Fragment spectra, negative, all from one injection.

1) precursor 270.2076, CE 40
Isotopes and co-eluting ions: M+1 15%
270.2075;100 "C15H28NO3- (precursor)"
253.1803;23 "C15H25O3- (NH3 lost)"
245.2829;9
212.8913;7
209.1907;31 "C14H25O- (CH3NO2 lost)"
83.0921;9
71.0211;8
Result: Ion formula probably C15H28NO3-. Retention 0.5 min.

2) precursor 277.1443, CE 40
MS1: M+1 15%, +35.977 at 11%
277.1440;74 "C16H21O4- (precursor)"
248.7762;30
233.1545;52 "C15H21O2- (CO2 lost)"
134.0364;100 "C8H6O2-•"
127.1119;49 "C8H15O-"
127.0001;33
121.0282;44
117.9886;28
59.0127;53
Result: Likely formula C16H22O4 ([M-H]-, ion C16H21O4-). This scan alone may not settle the call. Retention 0.5 min.
Ranked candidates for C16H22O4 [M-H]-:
29% MEHP, CCCCC(CC)COC(=O)c1ccccc1C(=O)O
6% Octyl hydrogen phthalate, CCCCCCCCOC(=O)c1ccccc1C(=O)O
5% Dibutyl phthalate, CCCCOC(=O)c1ccccc1C(=O)OCCCC
3% 2-(2-methylheptoxycarbonyl)benzoic acid, CCCCCC(C)COC(=O)c1ccccc1C(=O)O
57% something else

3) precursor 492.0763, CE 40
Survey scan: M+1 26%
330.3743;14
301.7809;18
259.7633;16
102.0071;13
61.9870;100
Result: Reads as inorganic or metal-containing ion. Retention 0.6 min.

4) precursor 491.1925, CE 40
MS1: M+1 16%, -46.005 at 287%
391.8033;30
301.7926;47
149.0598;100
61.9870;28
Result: Ion formula probably C25H31O10-. Another ion of the same compound would help confirm this. Much of the strong signal is not assigned to this ion. Retention 0.6 min.

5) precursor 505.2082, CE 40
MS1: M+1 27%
301.7746;29
215.6084;16
186.8972;14
160.6512;16
149.0598;100 "C9H9O2-"
Result: Ion formula probably C26H33O10-. This scan alone may not settle the call. Retention 0.7 min.

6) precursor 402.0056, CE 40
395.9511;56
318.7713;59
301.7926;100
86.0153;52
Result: Reads as inorganic or metal-containing ion. Retention 0.7 min.

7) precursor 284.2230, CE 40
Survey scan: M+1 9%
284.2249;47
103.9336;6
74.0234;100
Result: Ion formula probably C16H30NO3-. This scan alone may not settle the call. Retention 0.7 min.

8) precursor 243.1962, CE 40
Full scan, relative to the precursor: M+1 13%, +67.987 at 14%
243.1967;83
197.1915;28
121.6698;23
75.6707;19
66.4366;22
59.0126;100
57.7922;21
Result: The ion is C14H27O3-. This scan alone may not settle the call. Retention 0.8 min.

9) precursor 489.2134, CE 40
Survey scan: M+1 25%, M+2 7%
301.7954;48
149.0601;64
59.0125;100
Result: Ion formula probably C26H33O9-. Retention 0.8 min.

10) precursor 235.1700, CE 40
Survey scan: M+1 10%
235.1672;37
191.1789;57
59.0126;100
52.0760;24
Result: Ion formula probably C15H23O2-. Retention 0.9 min.

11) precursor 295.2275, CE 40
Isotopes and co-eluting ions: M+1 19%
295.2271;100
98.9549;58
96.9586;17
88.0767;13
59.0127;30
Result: The ion is C18H31O3-. This scan alone may not settle the call. Retention 1.0 min.

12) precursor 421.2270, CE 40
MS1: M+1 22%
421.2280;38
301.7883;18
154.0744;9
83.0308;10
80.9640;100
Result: Ion formula probably C20H37O7S-. Retention 1.0 min.

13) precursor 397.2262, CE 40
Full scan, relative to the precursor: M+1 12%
397.2274;100 "C18H37O7S- (precursor)"
301.7900;16
249.7896;10
179.0401;10
96.9590;73 "HO4S-"
79.9564;20
Result: [M-H]- of C18H38O7S; a weak lead is 2-[2-(2-dodecoxyethoxy)ethoxy]ethyl hydrogen sulfate, CCCCCCCCCCCCOCCOCCOCCOS(=O)(=O)O or something close to it. Likely class: Organic sulfuric acids and derivatives. This scan alone may not settle the call. Retention 1.0 min.
Ranked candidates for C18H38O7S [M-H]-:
52% 2-[2-(2-dodecoxyethoxy)ethoxy]ethyl hydrogen sulfate, CCCCCCCCCCCCOCCOCCOCCOS(=O)(=O)O
48% something else

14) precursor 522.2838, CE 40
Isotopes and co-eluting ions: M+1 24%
435.2512;35 "C21H40O7P- (C3H5NO2 lost)"
336.0548;8
301.7878;20
152.9948;100 "C3H6O5P-"
96.9687;11 "H2O4P-"
78.9580;41 "O3P-"
74.0005;7
55.0374;9
Result: Likely the lipid LPS 18:1 (C24H46NO9P, [M-H]-). This scan alone may not settle the call. Retention 1.1 min.

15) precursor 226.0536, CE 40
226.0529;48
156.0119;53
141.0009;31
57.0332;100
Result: The ion is C10H12NO3S-. Retention 1.1 min.

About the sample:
Organism: Homo sapiens; Rickettsia parkeri
Acquired on: Thermo Q Exactive HF hybrid Orbitrap
Sample metadata: treatment: Rickettsia parkeri infection; strain: A549; material: A549 cells; time: 4 days
Title: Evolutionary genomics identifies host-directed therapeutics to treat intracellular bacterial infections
